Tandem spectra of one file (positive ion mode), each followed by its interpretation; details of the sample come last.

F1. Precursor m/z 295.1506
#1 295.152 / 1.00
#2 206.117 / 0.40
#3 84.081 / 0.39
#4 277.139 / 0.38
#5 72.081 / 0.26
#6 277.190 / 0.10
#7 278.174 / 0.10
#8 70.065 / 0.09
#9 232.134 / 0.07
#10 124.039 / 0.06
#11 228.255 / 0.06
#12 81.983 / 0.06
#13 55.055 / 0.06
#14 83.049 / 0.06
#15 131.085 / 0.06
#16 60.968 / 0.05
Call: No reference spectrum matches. No formula scored well. Small ions: 84.081 C5H10N+, 72.081 C4H10N+, 70.065 C4H8N+, 55.055 C4H7+. Commonly read as 84.081 (lysine or pipecolate immonium), 70.065 (proline immonium), though other structures fit. Retention time: 168 s.

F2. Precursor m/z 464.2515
#1 464.252 / 1.00 <C22H34N5O6+ precursor>
#2 332.170 / 0.28 <C16H22N5O3+>
#3 86.097 / 0.10 <C5H12N+>
#4 234.122 / 0.08
#5 120.081 / 0.07 <C8H10N+>
#6 110.071 / 0.06 <C5H8N3+>
#7 175.086 / 0.05 <C10H11N2O+>
#8 217.098 / 0.05 <C12H13N2O2+>
#9 282.190 / 0.04
#10 174.936 / 0.04
#11 51.951 / 0.04
#12 54.079 / 0.03
#13 53.039 / 0.03 <C4H5+>
Call: C22H34N5O6+; most likely C22H33N5O6 as [M+H]+. No structure assigned. Likely class: Polypeptides. This scan alone may not settle the call. (p = 0.83). Retention time: 169 s.
Ranked candidates for C22H33N5O6 [M+H]+: CC(C)CC(NC(=O)C(Cc1ccccc1)NC(=O)C(N)CC(N)=O)C(=O)NC(C)C(=O)O (in silico), p=0.10 | CCC(C)C(NC(=O)C(Cc1ccccc1)NC(=O)C(N)CC(N)=O)C(=O)NC(C)C(=O)O (in silico), p=0.05 | something else, p=0.85

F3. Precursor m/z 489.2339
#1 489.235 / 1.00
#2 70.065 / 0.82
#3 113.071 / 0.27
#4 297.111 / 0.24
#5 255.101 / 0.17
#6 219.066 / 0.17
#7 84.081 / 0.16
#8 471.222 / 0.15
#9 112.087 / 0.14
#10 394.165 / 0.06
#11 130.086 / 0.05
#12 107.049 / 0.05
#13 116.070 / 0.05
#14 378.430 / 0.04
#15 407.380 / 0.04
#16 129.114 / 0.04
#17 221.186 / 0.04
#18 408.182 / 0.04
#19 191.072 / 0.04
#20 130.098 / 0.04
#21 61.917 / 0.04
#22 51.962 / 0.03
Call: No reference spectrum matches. Tentative formulas, best first: C24H33N4O7+, score 0.37. Precursor loses H2O to 471.222. Small ions: 130.086 C6H12NO2+, 116.070 C5H10NO2+, 113.071 C5H9N2O+, 112.087 C5H10N3+, 107.049 C7H7O+, 84.081 C5H10N+, 70.065 C4H8N+. Commonly read as 84.081 (lysine or pipecolate immonium), 70.065 (proline immonium), though other structures fit. Retention time: 170 s.

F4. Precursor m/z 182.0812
#1 121.101 / 1.00
#2 136.076 / 0.74 <C8H10NO+>
#3 164.070 / 0.65 <C9H10NO2+>
#4 163.112 / 0.38
#5 93.070 / 0.37 <C7H9+>
#6 107.086 / 0.21 <C8H11+>
#7 135.117 / 0.20
#8 81.070 / 0.18 <C6H9+>
#9 121.065 / 0.17 <C8H9O+>
#10 79.055 / 0.16 <C6H7+>
#11 122.105 / 0.16
#12 95.086 / 0.09 <C7H11+>
#13 137.060 / 0.09 <C8H9O2+>
#14 67.055 / 0.08 <C5H7+>
#15 91.054 / 0.08 <C7H7+>
#16 69.070 / 0.07 <C5H9+>
#17 116.972 / 0.07
#18 176.980 / 0.06
#19 100.112 / 0.06
#20 123.044 / 0.06 <C7H7O2+>
#21 145.101 / 0.05
#22 135.081 / 0.05
#23 113.964 / 0.05
#24 140.951 / 0.05
#25 140.069 / 0.05
#26 94.074 / 0.05
#27 139.112 / 0.05
#28 55.055 / 0.05 <C4H7+>
#29 118.065 / 0.05 <C8H8N+>
#30 74.096 / 0.05
#31 72.937 / 0.04
#32 125.060 / 0.04 <C7H9O2+>
#33 111.045 / 0.04 <C6H7O2+>
#34 118.967 / 0.04
#35 147.044 / 0.04 <C9H7O2+>
#36 109.101 / 0.04
Call: C9H12NO3+; most likely C9H11NO3 as [M+H]+. No structure assigned. (p = 0.90). Retention time: 173 s.

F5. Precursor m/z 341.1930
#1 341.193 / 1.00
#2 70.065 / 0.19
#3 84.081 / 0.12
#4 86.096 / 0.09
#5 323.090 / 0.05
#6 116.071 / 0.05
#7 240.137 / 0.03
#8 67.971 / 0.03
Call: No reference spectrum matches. No formula scored well. Small ions: 116.071 C5H10NO2+, 86.096 C5H12N+, 84.081 C5H10N+, 70.065 C4H8N+. Commonly read as 86.096 (leucine or isoleucine immonium), 84.081 (lysine or pipecolate immonium), 70.065 (proline immonium), though other structures fit. Retention time: 166 s.

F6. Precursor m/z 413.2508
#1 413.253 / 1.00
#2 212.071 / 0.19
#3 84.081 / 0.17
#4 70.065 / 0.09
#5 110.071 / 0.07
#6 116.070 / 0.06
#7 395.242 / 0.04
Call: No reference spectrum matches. No formula scored well. Small ions: 116.070 C5H10NO2+, 110.071 C5H8N3+, 84.081 C5H10N+, 70.065 C4H8N+. Commonly read as 110.071 (histidine immonium), 84.081 (lysine or pipecolate immonium), 70.065 (proline immonium), though other structures fit. Retention time: 168 s.

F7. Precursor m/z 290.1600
#1 290.160 / 1.00 <C14H20N5O2+ precursor>
#2 174.078 / 0.12 <C8H8N5+>
#3 84.081 / 0.06 <C5H10N+>
#4 157.102 / 0.05
#5 93.070 / 0.05 <C7H9+>
#6 259.716 / 0.04
#7 149.096 / 0.04 <C10H13O+>
#8 88.037 / 0.04
#9 144.102 / 0.04 <C7H14NO2+>
#10 145.102 / 0.04
#11 70.065 / 0.03 <C4H8N+>
#12 243.148 / 0.03 <C13H17N5+•>
#13 113.082 / 0.03 <C4H9N4+>
#14 267.090 / 0.03
#15 123.150 / 0.03
#16 276.782 / 0.03
#17 98.061 / 0.03 <C5H8NO+>
#18 121.065 / 0.03 <C8H9O+>
#19 70.039 / 0.03
Call: Best ion formula, uncertain: C14H20N5O2+. This scan alone may not settle the call. (p = 0.77). Retention time: 167 s.

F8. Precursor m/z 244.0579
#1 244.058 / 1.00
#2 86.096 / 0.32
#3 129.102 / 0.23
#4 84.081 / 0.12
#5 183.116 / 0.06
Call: Best ion formula, uncertain: C11H11NNaO4+. Another ion of the same compound would help confirm this. Retention time: 166 s.

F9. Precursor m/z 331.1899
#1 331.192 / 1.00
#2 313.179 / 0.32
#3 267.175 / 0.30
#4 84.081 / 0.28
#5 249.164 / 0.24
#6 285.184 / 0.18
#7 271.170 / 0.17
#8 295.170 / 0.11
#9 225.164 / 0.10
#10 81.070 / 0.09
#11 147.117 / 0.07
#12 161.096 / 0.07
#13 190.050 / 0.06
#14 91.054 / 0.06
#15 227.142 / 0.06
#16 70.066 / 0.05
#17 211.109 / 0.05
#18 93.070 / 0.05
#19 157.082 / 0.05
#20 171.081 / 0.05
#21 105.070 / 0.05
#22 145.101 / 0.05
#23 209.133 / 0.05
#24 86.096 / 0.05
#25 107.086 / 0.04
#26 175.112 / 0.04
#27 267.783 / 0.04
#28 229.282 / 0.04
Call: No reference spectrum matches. No formula scored well. Precursor loses H2O to 313.179, 2 H2O to 295.170, CH2O2 to 285.184, CH2O2 + H2O to 267.175. Small ions: 147.117 C11H15+, 145.101 C11H13+, 107.086 C8H11+, 105.070 C8H9+, 93.070 C7H9+, 91.054 C7H7+, 86.096 C5H12N+, 84.081 C5H10N+, 81.070 C6H9+, 70.066 C4H8N+. Commonly read as 91.054 (benzyl or tropylium), 84.081 (lysine or pipecolate immonium), 70.066 (proline immonium), though other structures fit. Retention time: 169 s.

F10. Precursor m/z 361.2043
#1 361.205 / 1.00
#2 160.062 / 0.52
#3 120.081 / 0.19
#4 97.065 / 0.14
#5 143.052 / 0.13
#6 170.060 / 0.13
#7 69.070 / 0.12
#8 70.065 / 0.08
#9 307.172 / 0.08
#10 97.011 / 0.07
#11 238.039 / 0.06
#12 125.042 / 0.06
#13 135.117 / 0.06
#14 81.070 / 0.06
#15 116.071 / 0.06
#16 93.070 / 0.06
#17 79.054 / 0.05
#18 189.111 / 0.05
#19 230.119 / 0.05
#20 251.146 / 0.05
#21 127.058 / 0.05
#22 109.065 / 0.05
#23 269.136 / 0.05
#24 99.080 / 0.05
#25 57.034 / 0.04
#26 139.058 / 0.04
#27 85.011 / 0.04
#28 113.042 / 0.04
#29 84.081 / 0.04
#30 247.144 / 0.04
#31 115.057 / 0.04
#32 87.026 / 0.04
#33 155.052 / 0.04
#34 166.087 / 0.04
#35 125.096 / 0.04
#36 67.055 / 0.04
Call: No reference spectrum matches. No formula scored well. Precursor loses 3 H2O to 307.172. Small ions: 135.117 C10H15+, 125.096 C8H13O+, 120.081 C8H10N+, 116.071 C5H10NO2+, 109.065 C7H9O+, 99.080 C6H11O+, 97.065 C6H9O+, 93.070 C7H9+, 84.081 C5H10N+, 81.070 C6H9+, 79.054 C6H7+, 70.065 C4H8N+, 69.070 C5H9+, 67.055 C5H7+, 57.034 C3H5O+. Commonly read as 120.081 (phenylalanine immonium), though other structures fit. Retention time: 171 s.

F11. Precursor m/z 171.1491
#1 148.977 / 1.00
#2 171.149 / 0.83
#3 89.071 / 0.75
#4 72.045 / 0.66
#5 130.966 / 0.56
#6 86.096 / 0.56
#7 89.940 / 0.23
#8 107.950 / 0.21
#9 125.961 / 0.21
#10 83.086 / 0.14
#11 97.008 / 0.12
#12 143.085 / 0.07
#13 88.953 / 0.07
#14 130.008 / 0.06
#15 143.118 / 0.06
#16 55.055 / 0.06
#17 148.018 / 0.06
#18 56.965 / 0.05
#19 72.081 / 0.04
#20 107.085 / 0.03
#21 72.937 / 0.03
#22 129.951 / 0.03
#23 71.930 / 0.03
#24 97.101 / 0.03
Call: Best ion formula, uncertain: C9H19N2O+. Retention time: 167 s.

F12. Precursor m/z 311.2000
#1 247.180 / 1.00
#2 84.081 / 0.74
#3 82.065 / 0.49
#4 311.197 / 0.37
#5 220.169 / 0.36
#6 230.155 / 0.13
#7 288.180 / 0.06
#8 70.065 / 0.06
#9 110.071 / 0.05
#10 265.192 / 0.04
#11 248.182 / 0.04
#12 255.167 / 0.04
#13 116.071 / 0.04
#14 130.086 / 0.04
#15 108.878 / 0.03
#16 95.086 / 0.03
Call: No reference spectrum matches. No formula scored well. Small ions: 84.081 C5H10N+, 82.065 C5H8N+, 70.065 C4H8N+. Commonly read as 84.081 (lysine or pipecolate immonium), though other structures fit. Retention time: 167 s.

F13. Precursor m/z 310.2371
#1 310.237 / 1.00 <C18H32NO3+ precursor>
#2 84.081 / 0.10 <C5H10N+>
#3 269.032 / 0.05
#4 152.057 / 0.05
#5 247.168 / 0.05 <C16H23O2+>
#6 135.117 / 0.04 <C10H15+>
#7 81.070 / 0.03 <C6H9+>
#8 82.065 / 0.03 <C5H8N+>
#9 67.055 / 0.03 <C5H7+>
#10 93.070 / 0.03 <C7H9+>
#11 119.085 / 0.03 <C9H11+>
#12 222.149 / 0.02 <C13H20NO2+>
#13 135.889 / 0.02
#14 247.039 / 0.02
#15 133.101 / 0.02 <C10H13+>
#16 145.817 / 0.02
#17 162.062 / 0.02
#18 120.081 / 0.02 <C8H10N+>
#19 137.059 / 0.02 <C8H9O2+>
#20 67.051 / 0.02
Call: Best ion formula, uncertain: C18H32NO3+. (p = 0.60). Retention time: 172 s.

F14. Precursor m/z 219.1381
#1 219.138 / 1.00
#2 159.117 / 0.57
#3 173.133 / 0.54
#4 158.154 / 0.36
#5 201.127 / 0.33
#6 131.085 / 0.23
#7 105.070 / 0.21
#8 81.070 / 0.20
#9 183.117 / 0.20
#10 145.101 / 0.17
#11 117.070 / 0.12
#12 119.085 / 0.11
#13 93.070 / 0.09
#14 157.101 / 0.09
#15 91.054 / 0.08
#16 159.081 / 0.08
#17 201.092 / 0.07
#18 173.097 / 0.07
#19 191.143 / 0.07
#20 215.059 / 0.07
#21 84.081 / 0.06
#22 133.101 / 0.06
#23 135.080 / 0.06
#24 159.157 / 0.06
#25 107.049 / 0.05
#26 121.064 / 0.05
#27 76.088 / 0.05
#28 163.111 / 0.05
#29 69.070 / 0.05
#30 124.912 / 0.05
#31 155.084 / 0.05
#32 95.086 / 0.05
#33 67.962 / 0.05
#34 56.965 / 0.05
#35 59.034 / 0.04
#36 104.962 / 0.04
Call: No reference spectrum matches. No formula scored well. Precursor loses H2O to 201.127, 2 H2O to 183.117, CH2O2 to 173.133, C2H4O2 to 159.117. Small ions: 173.133 C13H17+, 159.117 C12H15+, 158.154 C9H20NO+, 157.101 C12H13+, 145.101 C11H13+, 135.080 C9H11O+, 133.101 C10H13+, 131.085 C10H11+, 119.085 C9H11+, 117.070 C9H9+, 107.049 C7H7O+, 105.070 C8H9+, 95.086 C7H11+, 93.070 C7H9+, 91.054 C7H7+, 84.081 C5H10N+, 81.070 C6H9+, 69.070 C5H9+. Retention time: 168 s.

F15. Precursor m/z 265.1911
#1 84.081 / 1.00 <C5H10N+>
#2 265.190 / 0.80 <C15H25N2O2+ precursor>
#3 204.175 / 0.75 <C14H22N+>
#4 202.159 / 0.45 <C14H20N+>
#5 148.112 / 0.34 <C10H14N+>
#6 130.086 / 0.34 <C6H12NO2+>
#7 220.169 / 0.27 <C14H22NO+>
#8 136.112 / 0.25 <C9H14N+>
#9 219.138 / 0.23 <C14H19O2+>
#10 209.128 / 0.21 <C11H17N2O2+>
#11 80.050 / 0.21 <C5H6N+>
#12 247.133 / 0.17
#13 69.070 / 0.15 <C5H9+>
#14 122.071 / 0.09
#15 120.081 / 0.07 <C8H10N+>
#16 164.107 / 0.06 <C10H14NO+>
#17 173.132 / 0.06 <C13H17+>
#18 134.097 / 0.06 <C9H12N+>
#19 221.201 / 0.06 <C14H25N2+>
#20 95.085 / 0.05 <C7H11+>
#21 107.049 / 0.05 <C7H7O+>
#22 229.123 / 0.05
#23 135.081 / 0.05 <C9H11O+>
#24 241.943 / 0.05
#25 105.070 / 0.05 <C8H9+>
#26 95.049 / 0.04 <C6H7O+>
#27 165.138 / 0.04 <C10H17N2+>
#28 146.943 / 0.04
#29 141.986 / 0.04
#30 189.138 / 0.04
#31 116.096 / 0.04
#32 205.178 / 0.04
#33 81.070 / 0.04
#34 103.909 / 0.04
#35 150.190 / 0.03
#36 67.054 / 0.03
Call: Best ion formula, uncertain: C15H25N2O2+. Likely class: Carboxylic acids and derivatives. (p = 0.79). Retention time: 167 s.

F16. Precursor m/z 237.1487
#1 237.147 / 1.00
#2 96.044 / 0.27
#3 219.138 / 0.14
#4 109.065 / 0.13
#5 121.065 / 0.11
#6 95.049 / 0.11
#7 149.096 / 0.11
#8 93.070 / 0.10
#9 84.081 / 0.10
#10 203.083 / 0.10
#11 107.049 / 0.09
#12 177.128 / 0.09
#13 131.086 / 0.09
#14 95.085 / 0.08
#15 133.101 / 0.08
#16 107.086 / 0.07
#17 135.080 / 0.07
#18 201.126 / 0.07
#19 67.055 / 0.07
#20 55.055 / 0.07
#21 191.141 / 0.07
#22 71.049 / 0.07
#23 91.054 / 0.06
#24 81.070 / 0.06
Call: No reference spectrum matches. No formula scored well. Precursor loses H2O to 219.138, C2H4O2 to 177.128. Small ions: 149.096 C10H13O+, 133.101 C10H13+, 131.086 C10H11+, 121.065 C8H9O+, 109.065 C7H9O+, 107.086 C8H11+, 107.049 C7H7O+, 95.085 C7H11+, 93.070 C7H9+, 91.054 C7H7+, 84.081 C5H10N+, 81.070 C6H9+, 71.049 C4H7O+, 67.055 C5H7+, 55.055 C4H7+. Commonly read as 91.054 (benzyl or tropylium), 84.081 (lysine or pipecolate immonium), though other structures fit. Retention time: 168 s.

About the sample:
Organism: Mus musculus
Instrument: Q Exactive
Sleep: sleep deprivation
Time: post stress
Strain: C57BL/6N
Treatment: MV
Extract: methanol-water (1:1)
Method: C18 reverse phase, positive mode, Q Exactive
Material: stool
Latitude and longitude as deposited: 42.06 N, 87.67 W
Project: ONR Primary - Stool
